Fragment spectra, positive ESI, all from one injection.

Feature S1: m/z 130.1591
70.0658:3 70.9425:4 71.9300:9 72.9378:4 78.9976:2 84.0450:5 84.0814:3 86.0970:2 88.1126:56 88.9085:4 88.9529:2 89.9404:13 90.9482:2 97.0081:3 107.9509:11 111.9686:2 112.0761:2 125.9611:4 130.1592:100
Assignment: Tentative composition C8H20N+. Estimated probability 0.78. Retention 174 s.
Peaks: 130.1592 C8H20N+ precursor; 88.1126 C5H14N+ (C3H6 lost)

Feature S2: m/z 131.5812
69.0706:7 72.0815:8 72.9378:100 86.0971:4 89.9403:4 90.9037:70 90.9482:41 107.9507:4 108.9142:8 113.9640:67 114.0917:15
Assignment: Likely inorganic or metal-containing ion. Estimated probability 0.65. Retention 167 s.

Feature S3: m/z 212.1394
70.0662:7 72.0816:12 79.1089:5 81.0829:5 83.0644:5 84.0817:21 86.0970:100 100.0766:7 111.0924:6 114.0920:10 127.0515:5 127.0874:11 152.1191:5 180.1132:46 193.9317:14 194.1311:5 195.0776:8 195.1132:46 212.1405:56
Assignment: Ion C10H18N3O2+, likely [M+H]+ of C10H17N3O2; structure open. Estimated probability 0.75. Retention 171 s.
Peaks: 212.1405 C10H18N3O2+ precursor; 195.1132 C10H15N2O2+ (NH3 lost); 180.1132 C9H14N3O+ (CH4O lost); 152.1191 C8H14N3+ (C2H4O2 lost); 127.0874 C6H11N2O+ (C4H7NO lost); 127.0515 C5H7N2O2+ (C5H11N lost); 114.0920 C6H12NO+ (C4H6N2O lost); 111.0924 C6H11N2+ (C4H7NO2 lost); 100.0766 C5H10NO+ (C5H8N2O lost); 86.0970 C5H12N+ (C5H6N2O2 lost); 84.0817 C5H10N+ (C5H8N2O2 lost); 72.0816 C4H10N+ (C6H8N2O2 lost); 70.0662 C4H8N+ (C6H10N2O2 lost)

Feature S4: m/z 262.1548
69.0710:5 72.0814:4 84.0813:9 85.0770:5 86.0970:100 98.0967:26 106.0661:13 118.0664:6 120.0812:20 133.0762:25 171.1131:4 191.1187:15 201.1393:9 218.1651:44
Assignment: Ion C14H20N3O2+, likely [M+H]+ of C14H19N3O2; structure open. Estimated probability 0.76. Retention 174 s.
Peaks: 201.1393 C13H17N2+ (CH3NO2 lost); 191.1187 C11H15N2O+ (C3H5NO lost); 171.1131 C8H15N2O2+ (C6H5N lost); 133.0762 C8H9N2+ (C6H11NO2 lost); 120.0812 C8H10N+ (C6H10N2O2 lost); 118.0664 C8H8N+ (C6H12N2O2 lost); 106.0661 C7H8N+ (C7H12N2O2 lost); 98.0967 C6H12N+ (C8H8N2O2 lost); 86.0970 C5H12N+ (C9H8N2O2 lost); 85.0770 C4H9N2+ (C10H11NO2 lost); 84.0813 C5H10N+ (C9H10N2O2 lost); 69.0710 C5H9+ (C9H11N3O2 lost)

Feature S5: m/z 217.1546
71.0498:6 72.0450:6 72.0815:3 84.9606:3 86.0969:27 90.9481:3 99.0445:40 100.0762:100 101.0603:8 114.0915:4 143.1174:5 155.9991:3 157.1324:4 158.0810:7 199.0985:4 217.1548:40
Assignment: Ion C10H21N2O3+, likely [M+H]+ of C10H20N2O3; structure open. Estimated probability 0.90. Retention 166 s.
Peaks: 217.1548 C10H21N2O3+ precursor; 158.0810 C7H12NO3+ (C3H9N lost); 114.0915 C6H12NO+ (C4H9NO2 lost); 101.0603 C5H9O2+ (C5H12N2O lost); 100.0762 C5H10NO+ (C5H11NO2 lost); 99.0445 C5H7O2+ (C5H14N2O lost); 86.0969 C5H12N+ (C5H9NO3 lost); 72.0450 C3H6NO+ (C7H15NO2 lost); 71.0498 C4H7O+ (C6H14N2O2 lost)

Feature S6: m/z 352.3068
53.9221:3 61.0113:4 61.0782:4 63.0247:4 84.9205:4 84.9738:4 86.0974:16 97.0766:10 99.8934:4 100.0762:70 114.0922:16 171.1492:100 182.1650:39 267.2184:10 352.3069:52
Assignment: By mass alone: 114.0922 C6H12NO+, 100.0762 C5H10NO+, 97.0766 C5H9N2+. Retention 172 s.

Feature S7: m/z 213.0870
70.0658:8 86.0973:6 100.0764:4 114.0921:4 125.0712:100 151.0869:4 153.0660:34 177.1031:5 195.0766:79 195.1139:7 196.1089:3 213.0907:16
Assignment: Tentatively O=C(O)CC1NC(=O)C2CCCN2C1=O or a related isomer (C9H12N2O4, [M+H]+). Estimated probability 0.52. Retention 166 s.
Peaks: 195.0766 C9H11N2O3+ (H2O lost); 153.0660 C7H9N2O2+ (C2H4O2 lost); 151.0869 C8H11N2O+ (CH2O3 lost); 125.0712 C6H9N2O+ (C3H4O3 lost); 100.0764 C5H10NO+ (C4H3NO3 lost); 70.0658 C4H8N+ (C5H5NO4 lost)
Structure candidates for C9H12N2O4 [M+H]+, most likely first: O=C(O)CC1NC(=O)C2CCCN2C1=O, p=0.34; not listed, p=0.66

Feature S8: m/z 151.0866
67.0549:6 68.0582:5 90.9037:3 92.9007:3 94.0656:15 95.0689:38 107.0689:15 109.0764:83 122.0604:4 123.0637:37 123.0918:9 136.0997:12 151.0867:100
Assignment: Ion C8H11N2O+, likely [M+H]+ of C8H10N2O; structure open. Estimated probability 0.80. Retention 174 s.
Peaks: 151.0867 C8H11N2O+ precursor; 123.0918 C7H11N2+ (CO lost); 122.0604 C7H8NO+ (CH3N lost); 109.0764 C6H9N2+ (C2H2O lost); 94.0656 C6H8N+ (C2H3NO lost); 67.0549 C5H7+ (C3H4N2O lost)
Structure candidates for C8H10N2O [M+H]+, most likely first: 4`-Aminoacetanilide, CC(=O)Nc1ccc(N)cc1, p=0.12; APH, CC(=O)NNc1ccccc1, p=0.04; not listed, p=0.84

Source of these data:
Organism or sample type: Caenorhabditis elegans
Instrument: Q Exactive HF
Preparation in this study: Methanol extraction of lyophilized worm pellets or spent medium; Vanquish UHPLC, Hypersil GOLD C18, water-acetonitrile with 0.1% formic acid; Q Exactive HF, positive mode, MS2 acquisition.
Study design: Comparative metabolomics of C. elegans mutants lacking lysosome-related organelles (glo-1) or carboxylesterases (cest genes) against wild type, to find which modular ascarosides and glucosides depend on them. Worm body (endo) and spent medium (exo) extracts were analysed.
Material: spent medium (exo-metabolome)
Method: MS2 acquisition: top5
Genotype: glo-1 null mutant
Study: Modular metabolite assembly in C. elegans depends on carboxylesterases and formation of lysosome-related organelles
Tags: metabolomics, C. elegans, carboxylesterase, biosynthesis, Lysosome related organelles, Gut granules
